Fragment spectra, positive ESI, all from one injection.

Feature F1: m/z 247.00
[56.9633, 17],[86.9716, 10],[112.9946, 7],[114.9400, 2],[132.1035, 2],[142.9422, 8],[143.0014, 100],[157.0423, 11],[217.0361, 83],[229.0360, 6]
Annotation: Likely inorganic or metal-containing ion. This scan alone may not settle the call. Retention time: 129 s.

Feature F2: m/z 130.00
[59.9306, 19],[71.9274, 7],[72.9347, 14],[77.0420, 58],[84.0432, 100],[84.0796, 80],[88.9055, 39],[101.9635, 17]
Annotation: Likely inorganic or metal-containing ion. This scan alone may not settle the call. Retention time: 129 s.

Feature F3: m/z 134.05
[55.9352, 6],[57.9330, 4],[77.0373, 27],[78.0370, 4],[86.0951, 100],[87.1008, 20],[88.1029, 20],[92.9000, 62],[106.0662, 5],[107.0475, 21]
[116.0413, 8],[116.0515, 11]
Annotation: Likely inorganic or metal-containing ion. This scan alone may not settle the call. Retention time: 128 s.

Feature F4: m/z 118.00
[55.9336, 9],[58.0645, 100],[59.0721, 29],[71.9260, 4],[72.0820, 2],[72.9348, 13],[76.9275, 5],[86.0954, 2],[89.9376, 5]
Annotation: Likely inorganic or metal-containing ion. This scan alone may not settle the call. Retention time: 128 s.

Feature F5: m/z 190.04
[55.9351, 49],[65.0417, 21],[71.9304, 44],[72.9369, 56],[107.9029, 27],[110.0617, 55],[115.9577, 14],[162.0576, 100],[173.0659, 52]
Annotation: Likely inorganic or metal-containing ion. This scan alone may not settle the call. Retention time: 130 s.

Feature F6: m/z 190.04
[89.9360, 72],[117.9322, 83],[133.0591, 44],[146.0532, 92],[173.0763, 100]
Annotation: Likely inorganic or metal-containing ion. This scan alone may not settle the call. Retention time: 127 s.

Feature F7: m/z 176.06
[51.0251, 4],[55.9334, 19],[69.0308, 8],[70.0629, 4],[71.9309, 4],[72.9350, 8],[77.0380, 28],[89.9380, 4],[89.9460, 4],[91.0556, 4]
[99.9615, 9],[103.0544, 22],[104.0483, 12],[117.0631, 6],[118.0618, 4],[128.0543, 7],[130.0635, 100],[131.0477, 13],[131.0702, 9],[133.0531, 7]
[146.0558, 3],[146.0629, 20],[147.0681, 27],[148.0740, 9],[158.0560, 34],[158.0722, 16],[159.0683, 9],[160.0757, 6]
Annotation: Likely inorganic or metal-containing ion. This scan alone may not settle the call. Retention time: 130 s.

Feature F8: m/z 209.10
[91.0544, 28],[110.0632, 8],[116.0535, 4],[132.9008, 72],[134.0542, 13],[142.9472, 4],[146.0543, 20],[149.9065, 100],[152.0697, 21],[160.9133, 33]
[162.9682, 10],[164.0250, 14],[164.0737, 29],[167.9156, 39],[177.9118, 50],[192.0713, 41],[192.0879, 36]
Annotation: Likely inorganic or metal-containing ion. This scan alone may not settle the call. Retention time: 129 s.

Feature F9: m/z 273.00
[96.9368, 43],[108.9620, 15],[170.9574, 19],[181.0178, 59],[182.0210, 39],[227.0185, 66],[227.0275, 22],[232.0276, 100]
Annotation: Likely inorganic or metal-containing ion. This scan alone may not settle the call. Retention time: 129 s.

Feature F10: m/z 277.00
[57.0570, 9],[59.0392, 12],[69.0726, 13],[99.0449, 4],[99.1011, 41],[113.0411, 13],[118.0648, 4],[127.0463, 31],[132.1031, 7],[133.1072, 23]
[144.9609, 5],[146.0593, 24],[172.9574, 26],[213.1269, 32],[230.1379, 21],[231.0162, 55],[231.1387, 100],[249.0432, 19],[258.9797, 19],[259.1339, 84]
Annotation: Likely inorganic or metal-containing ion. This scan alone may not settle the call. Retention time: 129 s.

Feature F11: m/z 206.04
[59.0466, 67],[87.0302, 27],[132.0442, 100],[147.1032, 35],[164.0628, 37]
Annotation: Likely inorganic or metal-containing ion. This scan alone may not settle the call. Retention time: 130 s.

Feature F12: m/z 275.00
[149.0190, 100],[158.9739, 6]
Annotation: Likely inorganic or metal-containing ion. This scan alone may not settle the call. Retention time: 127 s.

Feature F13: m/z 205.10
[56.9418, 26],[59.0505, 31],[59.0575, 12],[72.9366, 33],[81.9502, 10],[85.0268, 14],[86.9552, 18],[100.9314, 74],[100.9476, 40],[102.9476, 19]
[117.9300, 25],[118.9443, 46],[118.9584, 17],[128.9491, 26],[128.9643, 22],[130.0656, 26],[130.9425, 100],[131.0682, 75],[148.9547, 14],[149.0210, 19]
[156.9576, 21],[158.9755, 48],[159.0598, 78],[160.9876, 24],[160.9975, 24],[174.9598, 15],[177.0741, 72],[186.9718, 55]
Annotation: Likely inorganic or metal-containing ion. This scan alone may not settle the call. Retention time: 129 s.

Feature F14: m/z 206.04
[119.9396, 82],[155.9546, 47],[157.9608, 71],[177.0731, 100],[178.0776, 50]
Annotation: Likely inorganic or metal-containing ion. This scan alone may not settle the call. Retention time: 128 s.

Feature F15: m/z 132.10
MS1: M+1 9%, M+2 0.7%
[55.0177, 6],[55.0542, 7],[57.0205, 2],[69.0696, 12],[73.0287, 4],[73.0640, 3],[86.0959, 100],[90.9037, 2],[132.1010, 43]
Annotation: Small ions: 69.0696 C5H9+, 55.0542 C4H7+. No confident formula. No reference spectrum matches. Retention time: 128 s.

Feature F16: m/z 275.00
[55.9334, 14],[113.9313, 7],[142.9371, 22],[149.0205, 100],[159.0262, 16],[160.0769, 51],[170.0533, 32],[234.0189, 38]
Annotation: Likely inorganic or metal-containing ion. This scan alone may not settle the call. Retention time: 129 s.

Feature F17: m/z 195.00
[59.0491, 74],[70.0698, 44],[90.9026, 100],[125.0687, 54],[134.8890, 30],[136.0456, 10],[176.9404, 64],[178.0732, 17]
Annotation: Likely inorganic or metal-containing ion. This scan alone may not settle the call. Retention time: 129 s.

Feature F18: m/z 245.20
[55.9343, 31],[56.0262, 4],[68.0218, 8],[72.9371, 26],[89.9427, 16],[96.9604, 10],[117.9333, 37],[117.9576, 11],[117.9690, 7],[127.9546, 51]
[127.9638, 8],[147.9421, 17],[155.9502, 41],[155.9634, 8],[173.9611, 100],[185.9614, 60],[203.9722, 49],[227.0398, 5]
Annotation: Likely inorganic or metal-containing ion. Retention time: 129 s.

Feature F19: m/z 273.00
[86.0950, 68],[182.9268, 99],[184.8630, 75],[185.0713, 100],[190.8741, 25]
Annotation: Likely inorganic or metal-containing ion. This scan alone may not settle the call. Retention time: 127 s.

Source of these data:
Organism: Mus musculus
Mass spectrometer: ABI Sciex 5600 TripleTOF
Genotype: Ahr knockout (Ahr-/-)
Treatment: none (chow diet)
Material: serum
Run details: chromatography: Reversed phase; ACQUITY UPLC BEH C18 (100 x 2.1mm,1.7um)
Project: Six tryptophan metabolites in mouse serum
